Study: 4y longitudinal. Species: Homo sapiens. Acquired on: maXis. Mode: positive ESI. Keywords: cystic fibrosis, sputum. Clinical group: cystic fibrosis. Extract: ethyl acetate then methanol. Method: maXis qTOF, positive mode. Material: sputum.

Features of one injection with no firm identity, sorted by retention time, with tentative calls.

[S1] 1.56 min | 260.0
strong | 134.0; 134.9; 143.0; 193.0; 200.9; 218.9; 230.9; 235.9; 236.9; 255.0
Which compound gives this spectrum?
Reads as inorganic or metal-containing ion.

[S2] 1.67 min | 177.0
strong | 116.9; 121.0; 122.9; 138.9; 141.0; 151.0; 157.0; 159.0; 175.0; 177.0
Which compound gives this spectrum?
Reads as inorganic or metal-containing ion.

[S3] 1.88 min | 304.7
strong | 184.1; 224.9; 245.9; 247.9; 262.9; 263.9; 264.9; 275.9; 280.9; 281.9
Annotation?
Reads as inorganic or metal-containing ion.

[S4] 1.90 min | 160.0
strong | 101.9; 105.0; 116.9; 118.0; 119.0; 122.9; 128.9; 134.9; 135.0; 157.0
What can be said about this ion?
Reads as inorganic or metal-containing ion.

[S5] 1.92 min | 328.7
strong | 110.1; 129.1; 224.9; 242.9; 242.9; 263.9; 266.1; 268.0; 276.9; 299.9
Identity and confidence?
Reads as inorganic or metal-containing ion.

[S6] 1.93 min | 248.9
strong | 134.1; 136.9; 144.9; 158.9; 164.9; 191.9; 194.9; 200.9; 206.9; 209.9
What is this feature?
Reads as inorganic or metal-containing ion.

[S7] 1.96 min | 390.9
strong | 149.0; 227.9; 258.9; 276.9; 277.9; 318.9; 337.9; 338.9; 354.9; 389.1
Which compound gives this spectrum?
Reads as inorganic or metal-containing ion.

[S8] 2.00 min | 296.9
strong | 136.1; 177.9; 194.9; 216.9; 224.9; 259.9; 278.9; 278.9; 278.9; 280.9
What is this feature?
Reads as inorganic or metal-containing ion.

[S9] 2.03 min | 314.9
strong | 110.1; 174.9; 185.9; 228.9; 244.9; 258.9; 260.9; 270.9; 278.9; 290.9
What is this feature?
Reads as inorganic or metal-containing ion.

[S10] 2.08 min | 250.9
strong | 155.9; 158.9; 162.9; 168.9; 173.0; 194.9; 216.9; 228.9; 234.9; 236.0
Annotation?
Reads as inorganic or metal-containing ion.

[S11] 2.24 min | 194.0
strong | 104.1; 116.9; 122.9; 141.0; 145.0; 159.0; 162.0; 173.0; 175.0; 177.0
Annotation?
Reads as inorganic or metal-containing ion.

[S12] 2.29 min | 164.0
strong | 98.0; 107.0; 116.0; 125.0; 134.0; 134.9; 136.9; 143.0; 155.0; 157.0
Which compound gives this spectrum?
Reads as inorganic or metal-containing ion.

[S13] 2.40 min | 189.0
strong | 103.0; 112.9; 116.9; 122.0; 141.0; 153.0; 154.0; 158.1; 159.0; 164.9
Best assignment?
Reads as inorganic or metal-containing ion.

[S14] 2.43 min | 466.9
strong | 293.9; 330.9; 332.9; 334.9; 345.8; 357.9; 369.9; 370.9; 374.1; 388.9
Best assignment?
Reads as inorganic or metal-containing ion.

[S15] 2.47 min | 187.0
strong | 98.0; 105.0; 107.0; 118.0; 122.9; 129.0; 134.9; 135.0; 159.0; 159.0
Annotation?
Reads as inorganic or metal-containing ion.

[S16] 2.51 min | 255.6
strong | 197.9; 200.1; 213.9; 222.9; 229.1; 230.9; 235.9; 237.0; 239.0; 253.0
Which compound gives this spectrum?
Reads as inorganic or metal-containing ion.

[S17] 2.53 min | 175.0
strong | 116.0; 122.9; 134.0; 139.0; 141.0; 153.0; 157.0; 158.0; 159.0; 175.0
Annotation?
Reads as inorganic or metal-containing ion.

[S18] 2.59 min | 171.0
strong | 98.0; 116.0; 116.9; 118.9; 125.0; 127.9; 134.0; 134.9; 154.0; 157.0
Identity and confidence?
Reads as inorganic or metal-containing ion.

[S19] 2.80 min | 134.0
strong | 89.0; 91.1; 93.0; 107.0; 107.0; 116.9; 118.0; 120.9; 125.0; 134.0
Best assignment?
Reads as inorganic or metal-containing ion.

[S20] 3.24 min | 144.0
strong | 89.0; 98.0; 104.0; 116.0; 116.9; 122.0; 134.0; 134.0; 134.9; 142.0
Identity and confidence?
Reads as inorganic or metal-containing ion.

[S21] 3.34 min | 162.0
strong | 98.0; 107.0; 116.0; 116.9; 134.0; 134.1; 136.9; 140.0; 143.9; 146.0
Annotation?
Reads as inorganic or metal-containing ion.

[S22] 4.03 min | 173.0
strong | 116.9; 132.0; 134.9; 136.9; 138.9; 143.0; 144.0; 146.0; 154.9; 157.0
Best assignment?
Reads as inorganic or metal-containing ion.

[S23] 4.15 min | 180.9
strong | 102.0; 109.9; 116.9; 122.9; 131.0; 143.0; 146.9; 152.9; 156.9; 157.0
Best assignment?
Reads as inorganic or metal-containing ion.

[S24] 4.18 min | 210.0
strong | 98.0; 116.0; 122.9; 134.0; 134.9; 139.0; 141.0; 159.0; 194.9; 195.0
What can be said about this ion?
Reads as inorganic or metal-containing ion.

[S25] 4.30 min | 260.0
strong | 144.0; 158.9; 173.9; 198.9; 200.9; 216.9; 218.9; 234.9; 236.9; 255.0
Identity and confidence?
Reads as inorganic or metal-containing ion.

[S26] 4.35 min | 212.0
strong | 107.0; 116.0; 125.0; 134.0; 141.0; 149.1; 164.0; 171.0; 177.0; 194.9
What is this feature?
Reads as inorganic or metal-containing ion.

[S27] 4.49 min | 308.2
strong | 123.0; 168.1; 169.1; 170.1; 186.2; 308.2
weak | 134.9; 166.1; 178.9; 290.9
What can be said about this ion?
[M+H]+ of C15H33NO3S; a weak lead is decyl-dimethyl-(3-sulfopropyl)azanium, CCCCCCCCCC[N+](C)(C)CCCS(=O)(=O)[O-] or something close to it.

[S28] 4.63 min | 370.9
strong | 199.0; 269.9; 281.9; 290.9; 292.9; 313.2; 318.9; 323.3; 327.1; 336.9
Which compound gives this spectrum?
Reads as inorganic or metal-containing ion.

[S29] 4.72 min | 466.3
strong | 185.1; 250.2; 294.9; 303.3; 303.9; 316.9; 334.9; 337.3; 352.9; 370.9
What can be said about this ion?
Tentative composition C26H44NO6+. A better scan would help confirm this.

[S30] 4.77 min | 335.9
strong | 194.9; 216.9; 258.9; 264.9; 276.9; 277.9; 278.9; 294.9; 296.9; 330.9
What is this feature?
Reads as inorganic or metal-containing ion.

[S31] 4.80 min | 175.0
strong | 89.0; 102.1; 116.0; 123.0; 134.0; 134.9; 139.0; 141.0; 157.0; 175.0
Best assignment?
Reads as inorganic or metal-containing ion.

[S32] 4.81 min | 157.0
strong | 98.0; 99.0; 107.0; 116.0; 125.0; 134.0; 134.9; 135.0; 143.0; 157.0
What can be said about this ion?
Reads as inorganic or metal-containing ion.

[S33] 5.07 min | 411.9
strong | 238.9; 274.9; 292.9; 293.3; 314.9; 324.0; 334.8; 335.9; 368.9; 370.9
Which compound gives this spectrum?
Reads as inorganic or metal-containing ion.

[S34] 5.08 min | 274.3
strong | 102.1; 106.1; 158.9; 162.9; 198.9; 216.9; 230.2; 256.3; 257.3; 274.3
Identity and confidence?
Tentative composition C16H36NO2+. A better scan would help confirm this.
